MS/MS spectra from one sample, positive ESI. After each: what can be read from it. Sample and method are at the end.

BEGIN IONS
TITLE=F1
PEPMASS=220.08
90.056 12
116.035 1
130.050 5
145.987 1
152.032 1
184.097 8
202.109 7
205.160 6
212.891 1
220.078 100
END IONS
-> Low-mass fragments fit 90.056 C3H8NO2+. No formula scored well. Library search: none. It comes off at 7.7 min.

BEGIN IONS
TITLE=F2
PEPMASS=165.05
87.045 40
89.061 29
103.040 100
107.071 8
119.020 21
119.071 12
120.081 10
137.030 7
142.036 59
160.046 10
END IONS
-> Low-mass fragments fit 87.045 C4H7O2+. No formula scored well. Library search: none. It comes off at 7.7 min.

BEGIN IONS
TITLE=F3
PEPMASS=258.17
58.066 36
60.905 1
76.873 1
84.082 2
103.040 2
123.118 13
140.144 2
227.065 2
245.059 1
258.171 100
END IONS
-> Low-mass fragments fit 140.144 C9H18N+, 123.118 C9H15+, 103.040 C4H7O3+. No formula scored well. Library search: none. It comes off at 7.8 min.

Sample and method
Species: Cellulomonas_sp
Mass spectrometer: Q Exactive
Preparation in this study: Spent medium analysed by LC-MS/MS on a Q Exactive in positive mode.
Run details: treatment: bacterial isolate incubation in plant exudates; material: spent medium; method: Q Exactive, positive mode, LC-MS/MS; strain: URHD0024
Dataset: Avena isolates exudates uptake
Tags: Avena, isolates, exudates, uptake
